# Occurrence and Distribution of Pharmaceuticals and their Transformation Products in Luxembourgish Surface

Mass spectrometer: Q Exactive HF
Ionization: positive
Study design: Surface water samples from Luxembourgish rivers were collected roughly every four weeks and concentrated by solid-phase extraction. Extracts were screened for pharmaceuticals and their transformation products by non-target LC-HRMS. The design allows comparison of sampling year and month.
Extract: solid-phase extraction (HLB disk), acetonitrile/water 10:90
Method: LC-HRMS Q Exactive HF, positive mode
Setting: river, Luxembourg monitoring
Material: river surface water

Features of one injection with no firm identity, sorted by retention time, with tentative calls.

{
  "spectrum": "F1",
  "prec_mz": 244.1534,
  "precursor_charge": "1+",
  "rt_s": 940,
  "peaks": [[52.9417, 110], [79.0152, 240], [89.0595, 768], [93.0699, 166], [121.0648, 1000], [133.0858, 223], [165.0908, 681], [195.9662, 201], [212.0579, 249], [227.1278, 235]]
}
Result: [M+NH4]+ of C12H18O4; best candidate, uncertain: 2-[2-(2-phenoxyethoxy)ethoxy]ethanol, OCCOCCOCCOc1ccccc1. (p = 0.63).
Ranked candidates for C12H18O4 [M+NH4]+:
  2-[2-(2-phenoxyethoxy)ethoxy]ethanol, OCCOCCOCCOc1ccccc1 (63%)
  other (37%)
Fragment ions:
  m/z 89.0595 C4H9O2+
  m/z 93.0699 C7H9+
  m/z 121.0648 C8H9O+
  m/z 133.0858 C6H13O3+
  m/z 165.0908 C10H13O2+
  m/z 227.1278 C12H19O4+

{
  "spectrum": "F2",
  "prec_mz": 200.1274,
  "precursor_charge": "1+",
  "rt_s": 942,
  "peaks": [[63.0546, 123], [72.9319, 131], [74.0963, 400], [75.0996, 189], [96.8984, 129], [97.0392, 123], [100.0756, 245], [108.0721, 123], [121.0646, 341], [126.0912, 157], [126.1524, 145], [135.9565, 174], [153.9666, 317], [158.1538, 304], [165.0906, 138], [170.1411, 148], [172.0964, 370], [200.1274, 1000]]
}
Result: Tentative composition C10H18NO3+.

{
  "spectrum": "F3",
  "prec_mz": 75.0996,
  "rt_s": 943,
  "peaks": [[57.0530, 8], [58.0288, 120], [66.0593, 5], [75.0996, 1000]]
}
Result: Tentative composition C4H12N+. What was isolated is the M+1 isotope of that ion.
